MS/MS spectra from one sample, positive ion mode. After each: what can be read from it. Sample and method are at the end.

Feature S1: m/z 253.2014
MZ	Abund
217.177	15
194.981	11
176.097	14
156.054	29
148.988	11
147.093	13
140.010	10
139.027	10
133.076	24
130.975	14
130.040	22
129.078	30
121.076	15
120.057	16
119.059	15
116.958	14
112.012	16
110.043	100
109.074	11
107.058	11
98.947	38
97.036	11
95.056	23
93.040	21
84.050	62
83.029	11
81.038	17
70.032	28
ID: Fragments with one fitting formula: 121.076 C7H9N2+. Retention 3.7 min.

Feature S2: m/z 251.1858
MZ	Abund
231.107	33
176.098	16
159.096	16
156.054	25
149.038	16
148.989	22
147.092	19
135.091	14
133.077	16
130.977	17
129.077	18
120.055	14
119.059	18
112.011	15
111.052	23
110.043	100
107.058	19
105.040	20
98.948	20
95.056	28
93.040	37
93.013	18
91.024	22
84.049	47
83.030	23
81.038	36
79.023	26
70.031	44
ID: Fragments with one fitting formula: 135.091 C8H11N2+. Retention 3.8 min.

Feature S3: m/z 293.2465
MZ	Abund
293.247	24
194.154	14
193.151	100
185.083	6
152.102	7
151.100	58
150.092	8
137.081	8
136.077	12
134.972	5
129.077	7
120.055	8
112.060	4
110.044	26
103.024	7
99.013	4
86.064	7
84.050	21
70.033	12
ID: Unassigned. Retention 3.9 min.

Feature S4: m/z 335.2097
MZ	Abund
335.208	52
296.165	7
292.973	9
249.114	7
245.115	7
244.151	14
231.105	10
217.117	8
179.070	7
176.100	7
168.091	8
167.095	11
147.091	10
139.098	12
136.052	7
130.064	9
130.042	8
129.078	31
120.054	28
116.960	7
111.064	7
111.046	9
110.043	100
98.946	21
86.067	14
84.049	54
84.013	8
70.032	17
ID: No confident match or formula. Retention 4.4 min.

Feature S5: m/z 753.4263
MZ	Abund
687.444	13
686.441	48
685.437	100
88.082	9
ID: Ranked ion formulas (unconfirmed): C40H67O9P2+ (84% of fragment height). Retention 8.2 min.

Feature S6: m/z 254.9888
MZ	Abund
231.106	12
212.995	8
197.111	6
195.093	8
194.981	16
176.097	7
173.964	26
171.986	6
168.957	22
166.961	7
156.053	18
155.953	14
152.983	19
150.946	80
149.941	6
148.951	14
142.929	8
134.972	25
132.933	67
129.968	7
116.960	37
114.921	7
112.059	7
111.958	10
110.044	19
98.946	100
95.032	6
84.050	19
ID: Reads as inorganic or metal-containing ion. Estimated probability 0.80. Retention 9.9 min.

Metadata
Organism or sample type: Paenibacillus
Instrument: impact HD
Study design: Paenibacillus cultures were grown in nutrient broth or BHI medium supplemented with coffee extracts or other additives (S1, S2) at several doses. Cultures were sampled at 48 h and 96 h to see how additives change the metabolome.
Sample metadata: medium: Nutrient Broth; time: 48 h; material: bacterial culture extract
Study: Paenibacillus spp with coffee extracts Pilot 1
Tags: Paenibacillus, Coffee
Accession: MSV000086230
